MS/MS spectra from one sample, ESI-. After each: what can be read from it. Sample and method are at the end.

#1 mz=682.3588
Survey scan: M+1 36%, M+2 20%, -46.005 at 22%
**s [20-100%]** 152.9964 [C3H6O5P-] / 437.2676 [C21H42O7P-] / 78.9594 [O3P-] / 302.2871 [C21H36N-] / 283.2644 [C18H35O2-] / 682.3553 [C31H57NO13P- precursor]
**m [5-20%]** 172.9593 / 76.8730
Best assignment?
Ion formula probably C31H57NO13P-. This ion alone may not settle the call. Estimated probability 0.83. Retention time: 15.0 min. Energy setting: 40.

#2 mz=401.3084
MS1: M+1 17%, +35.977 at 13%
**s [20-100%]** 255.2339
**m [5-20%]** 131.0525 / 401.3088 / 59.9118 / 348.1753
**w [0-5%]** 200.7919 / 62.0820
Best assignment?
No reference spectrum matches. Formula candidates: C26H41O3- (43% of fragment height). Retention time: 15.0 min. Energy setting: 40.

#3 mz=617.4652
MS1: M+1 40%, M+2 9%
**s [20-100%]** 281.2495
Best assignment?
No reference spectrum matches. Formula candidates: C34H65O9- (52% of fragment height). Retention time: 15.0 min. Energy setting: 40.

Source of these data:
Source: Mus musculus
Mass spectrometer: Thermo Q Exactive HF hybrid Orbitrap
Study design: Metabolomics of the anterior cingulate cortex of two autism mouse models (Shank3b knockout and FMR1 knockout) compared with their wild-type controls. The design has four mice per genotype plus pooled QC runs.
Sample metadata: genotype: wild type; strain: FVB129 (wild-type control for FMR1); material: anterior cingulate cortex; treatment: WT; chromatography: Reversed phase; Thermo Hypersil GOLD aQ (100 x 2.1mm,1.9um)
Title: Metabolic analysis of Anterior Cingulate Cortex in two Autism Spectrum Disorder mouse models
